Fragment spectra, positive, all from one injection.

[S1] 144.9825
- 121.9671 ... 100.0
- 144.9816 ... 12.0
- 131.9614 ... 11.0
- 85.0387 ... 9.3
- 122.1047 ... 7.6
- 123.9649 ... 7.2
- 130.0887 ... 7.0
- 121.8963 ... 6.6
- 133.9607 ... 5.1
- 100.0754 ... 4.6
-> Reads as inorganic or metal-containing ion. Eluted at 9.1 min.

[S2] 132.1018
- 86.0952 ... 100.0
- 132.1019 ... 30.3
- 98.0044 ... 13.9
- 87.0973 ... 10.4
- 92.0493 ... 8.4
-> Losses from the precursor: CH2O2 to 86.0952. The ion is C6H14NO2+. A better scan would help confirm this. Eluted at 9.1 min.

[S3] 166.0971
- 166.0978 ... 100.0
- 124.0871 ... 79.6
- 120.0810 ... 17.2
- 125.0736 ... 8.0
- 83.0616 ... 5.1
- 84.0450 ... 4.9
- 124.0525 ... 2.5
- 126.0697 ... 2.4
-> Losses from the precursor: C2H2O to 124.0871. Ion C8H12N3O+, likely [M+H]+ of C8H11N3O; structure open. Eluted at 9.2 min.

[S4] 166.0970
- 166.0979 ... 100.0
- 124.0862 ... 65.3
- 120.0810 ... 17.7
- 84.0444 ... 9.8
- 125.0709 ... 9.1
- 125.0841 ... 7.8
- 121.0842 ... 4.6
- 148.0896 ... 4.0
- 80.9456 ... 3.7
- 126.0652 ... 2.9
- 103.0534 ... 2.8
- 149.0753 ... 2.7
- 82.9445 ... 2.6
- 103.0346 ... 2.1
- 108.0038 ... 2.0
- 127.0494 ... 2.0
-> Losses from the precursor: C2H2O to 124.0862. Ion C8H12N3O+, likely [M+H]+ of C8H11N3O; structure open. Class: Organonitrogen compounds. Eluted at 9.2 min.
Chance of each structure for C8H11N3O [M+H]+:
- N-(4,6-dimethylpyrimidin-2-yl)acetamide, CC(=O)Nc1nc(C)cc(C)n1: 5%
- N-(2,5-dimethylpyrimidin-4-yl)acetamide, CC(=O)Nc1nc(C)ncc1C (in silico): 5%
- other: 90%

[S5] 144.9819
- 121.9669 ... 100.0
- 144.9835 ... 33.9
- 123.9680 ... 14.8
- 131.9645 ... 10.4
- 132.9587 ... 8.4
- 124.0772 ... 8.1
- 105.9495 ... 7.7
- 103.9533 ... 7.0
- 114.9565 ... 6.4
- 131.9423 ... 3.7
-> Reads as inorganic or metal-containing ion. Eluted at 9.2 min.

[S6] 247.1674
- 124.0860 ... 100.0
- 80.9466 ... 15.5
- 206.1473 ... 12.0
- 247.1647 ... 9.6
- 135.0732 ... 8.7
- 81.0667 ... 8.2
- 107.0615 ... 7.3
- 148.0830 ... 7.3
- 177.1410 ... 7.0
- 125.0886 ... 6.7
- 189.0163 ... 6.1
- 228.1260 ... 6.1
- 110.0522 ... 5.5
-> Best ion formula, uncertain: C12H19N6+. Eluted at 9.2 min.

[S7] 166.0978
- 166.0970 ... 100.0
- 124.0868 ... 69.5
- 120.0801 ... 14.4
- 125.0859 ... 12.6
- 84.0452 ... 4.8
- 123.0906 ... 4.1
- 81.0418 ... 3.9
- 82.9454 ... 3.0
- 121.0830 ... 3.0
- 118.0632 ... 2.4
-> Losses from the precursor: C2H2O to 124.0868. Ion C8H12N3O+, likely [M+H]+ of C8H11N3O; structure open. A better scan would help confirm this. Eluted at 9.2 min.
Chance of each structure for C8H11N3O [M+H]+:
- N-(2,4-diaminophenyl)acetamide, CC(=O)Nc1ccc(N)cc1N: 10%
- other: 90%

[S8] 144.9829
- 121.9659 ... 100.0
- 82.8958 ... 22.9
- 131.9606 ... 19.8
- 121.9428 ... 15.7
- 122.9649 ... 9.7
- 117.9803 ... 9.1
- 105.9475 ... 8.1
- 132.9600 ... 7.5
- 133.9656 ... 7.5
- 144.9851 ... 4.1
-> Best ion formula, uncertain: C5H2N2NaS+. Much of the strong signal is not assigned to this ion. Eluted at 9.2 min.

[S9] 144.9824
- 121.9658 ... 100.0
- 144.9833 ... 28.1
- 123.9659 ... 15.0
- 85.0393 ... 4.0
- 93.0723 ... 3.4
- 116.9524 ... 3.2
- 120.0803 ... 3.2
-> Best ion formula, uncertain: C2H7ClO3P+. A better scan would help confirm this. Much of the strong signal is not assigned to this ion. Eluted at 9.3 min.

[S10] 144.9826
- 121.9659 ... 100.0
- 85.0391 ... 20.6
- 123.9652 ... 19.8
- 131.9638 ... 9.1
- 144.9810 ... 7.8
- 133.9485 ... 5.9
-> Reads as inorganic or metal-containing ion. Eluted at 9.3 min.

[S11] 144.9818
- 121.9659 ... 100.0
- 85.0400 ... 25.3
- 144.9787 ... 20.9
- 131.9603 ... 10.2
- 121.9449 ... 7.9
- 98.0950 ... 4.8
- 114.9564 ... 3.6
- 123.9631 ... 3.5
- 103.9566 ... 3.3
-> Reads as inorganic or metal-containing ion. Eluted at 9.3 min.

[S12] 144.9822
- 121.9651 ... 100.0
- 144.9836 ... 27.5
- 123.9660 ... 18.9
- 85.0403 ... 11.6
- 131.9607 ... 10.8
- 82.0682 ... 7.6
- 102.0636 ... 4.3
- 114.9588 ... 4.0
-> Reads as inorganic or metal-containing ion. Eluted at 9.3 min.

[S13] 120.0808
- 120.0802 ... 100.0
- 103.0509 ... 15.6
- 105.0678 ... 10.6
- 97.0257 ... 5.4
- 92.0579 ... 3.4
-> Best ion formula, uncertain: C8H10N+. Possibly formed in the source. Eluted at 9.4 min.

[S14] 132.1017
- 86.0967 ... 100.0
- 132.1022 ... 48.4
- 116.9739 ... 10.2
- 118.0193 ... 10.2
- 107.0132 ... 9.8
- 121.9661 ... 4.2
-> Losses from the precursor: CH2O2 to 86.0967. Ion C6H14NO2+, likely [M+H]+ of C6H13NO2; structure open. Class: Carboxylic acids and derivatives. Eluted at 9.6 min.
Chance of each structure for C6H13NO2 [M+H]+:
- Isoleucine, CCC(C)C(N)C(=O)O: 30%
- Leucine, CC(C)CC(N)C(=O)O: 4%
- other: 66%

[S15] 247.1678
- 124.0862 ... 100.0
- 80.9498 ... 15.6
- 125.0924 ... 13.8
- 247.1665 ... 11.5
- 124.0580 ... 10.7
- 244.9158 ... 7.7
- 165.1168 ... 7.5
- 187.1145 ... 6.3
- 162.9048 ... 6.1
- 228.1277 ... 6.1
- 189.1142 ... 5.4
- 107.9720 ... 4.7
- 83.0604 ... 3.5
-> The ion is C12H19N6+. A better scan would help confirm this. Eluted at 9.7 min.

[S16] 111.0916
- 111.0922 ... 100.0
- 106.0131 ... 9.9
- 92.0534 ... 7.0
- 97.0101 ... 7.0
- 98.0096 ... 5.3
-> Best ion formula, uncertain: C6H11N2+. Eluted at 9.7 min.

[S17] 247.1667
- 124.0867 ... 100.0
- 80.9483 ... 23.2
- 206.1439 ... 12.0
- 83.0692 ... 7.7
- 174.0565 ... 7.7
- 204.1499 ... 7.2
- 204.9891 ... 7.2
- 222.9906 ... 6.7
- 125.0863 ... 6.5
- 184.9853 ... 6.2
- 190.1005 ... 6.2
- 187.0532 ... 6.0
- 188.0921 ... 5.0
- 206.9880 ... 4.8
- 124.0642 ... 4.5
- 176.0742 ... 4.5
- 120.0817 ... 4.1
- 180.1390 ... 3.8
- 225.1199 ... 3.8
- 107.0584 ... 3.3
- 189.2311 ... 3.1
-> Best ion formula, uncertain: C12H19N6+. Eluted at 9.7 min.

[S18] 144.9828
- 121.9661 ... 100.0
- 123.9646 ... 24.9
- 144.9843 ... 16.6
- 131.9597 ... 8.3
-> Reads as inorganic or metal-containing ion. Eluted at 9.8 min.

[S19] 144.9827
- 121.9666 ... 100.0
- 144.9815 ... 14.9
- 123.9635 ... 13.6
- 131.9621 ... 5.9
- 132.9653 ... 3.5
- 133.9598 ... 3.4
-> Reads as inorganic or metal-containing ion. Eluted at 9.8 min.

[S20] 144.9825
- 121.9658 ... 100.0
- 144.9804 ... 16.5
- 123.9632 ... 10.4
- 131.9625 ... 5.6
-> Reads as inorganic or metal-containing ion. Eluted at 9.9 min.

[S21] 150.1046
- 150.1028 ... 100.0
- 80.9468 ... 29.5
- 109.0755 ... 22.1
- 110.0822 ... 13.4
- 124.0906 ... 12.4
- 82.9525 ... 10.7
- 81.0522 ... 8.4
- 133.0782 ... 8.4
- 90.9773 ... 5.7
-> Losses from the precursor: NH3 to 133.0782. Eluted at 9.9 min.

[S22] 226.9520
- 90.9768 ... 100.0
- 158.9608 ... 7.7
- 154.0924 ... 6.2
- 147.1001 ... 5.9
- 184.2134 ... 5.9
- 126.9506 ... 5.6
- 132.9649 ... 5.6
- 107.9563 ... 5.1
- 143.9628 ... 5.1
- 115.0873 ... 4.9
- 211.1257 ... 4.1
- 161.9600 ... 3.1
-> Likely salt cluster ion: C3H3O6Na4+. A better scan would help confirm this. Eluted at 9.9 min.

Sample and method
Organism or sample type: Escherichia coli
Acquired on: maXis 4G
Preparation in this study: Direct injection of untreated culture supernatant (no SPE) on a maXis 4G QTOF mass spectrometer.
Run details: material: culture supernatant; setting: American Gut bloom isolates; extract: untreated, no SPE; method: direct injection, maXis 4G
Data set: AMG Bloom Attack untreated supernatant
Repository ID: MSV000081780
